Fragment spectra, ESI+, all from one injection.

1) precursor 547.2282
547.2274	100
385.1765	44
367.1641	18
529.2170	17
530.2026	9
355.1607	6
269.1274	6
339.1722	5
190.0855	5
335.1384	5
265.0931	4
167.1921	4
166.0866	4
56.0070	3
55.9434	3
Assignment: C27H35N2O10+; most likely C27H34N2O10 as [M+H]+. No structure assigned. Estimated probability 0.86. It comes off at 198 s.
Fragment ions: 166.0866 = C9H12NO2+; 190.0855 = C11H12NO2+; 269.1274 = C16H17N2O2+; 335.1384 = C20H19N2O3+; 367.1641 = C21H23N2O4+; 529.2170 = C27H33N2O9+ (H2O lost); 530.2026 = C27H32NO10+ (NH3 lost); 547.2274 = precursor

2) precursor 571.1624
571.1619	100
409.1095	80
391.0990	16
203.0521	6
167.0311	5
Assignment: Likely Sibiricose A1, COc1cc(C=CC(=O)OCC2OC(OC3(CO)OC(CO)C(O)C3O)C(O)C(O)C2O)cc(OC)c1O or a close isomer (C23H32O15, [M+Na]+). Estimated probability 0.89. It comes off at 198 s.
Fragment ions: 167.0311 = C6H8NaO4+; 203.0521 = C6H12NaO6+; 391.0990 = C17H20NaO9+; 409.1095 = C17H22NaO10+; 571.1619 = precursor
Possible structures for C23H32O15 [M+Na]+ (probability): 13% Sibiricose A6, COc1cc(C=CC(=O)OC2C(O)C(CO)OC2(CO)OC2OC(CO)C(O)C(O)C2O)cc(OC)c1O; 4% Sibiricose A1, COc1cc(C=CC(=O)OCC2OC(OC3(CO)OC(CO)C(O)C3O)C(O)C(O)C2O)cc(OC)c1O; 83% none of these

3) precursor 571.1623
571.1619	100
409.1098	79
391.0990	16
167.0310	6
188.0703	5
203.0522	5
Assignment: Likely Sibiricose A1, COc1cc(C=CC(=O)OCC2OC(OC3(CO)OC(CO)C(O)C3O)C(O)C(O)C2O)cc(OC)c1O or a close isomer (C23H32O15, [M+Na]+). Estimated probability 0.89. It comes off at 200 s.
Fragment ions: 167.0310 = C6H8NaO4+; 203.0522 = C6H12NaO6+; 391.0990 = C17H20NaO9+; 409.1098 = C17H22NaO10+; 571.1619 = precursor
Possible structures for C23H32O15 [M+Na]+ (probability): 13% Sibiricose A6, COc1cc(C=CC(=O)OC2C(O)C(CO)OC2(CO)OC2OC(CO)C(O)C(O)C2O)cc(OC)c1O; 4% Sibiricose A1, COc1cc(C=CC(=O)OCC2OC(OC3(CO)OC(CO)C(O)C3O)C(O)C(O)C2O)cc(OC)c1O; 83% none of these

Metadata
Organism or sample type: Phyla scaberrima
Acquired on: Orbitrap Fusion
Material: stem
Setting: botanical garden, adult live plants
Title: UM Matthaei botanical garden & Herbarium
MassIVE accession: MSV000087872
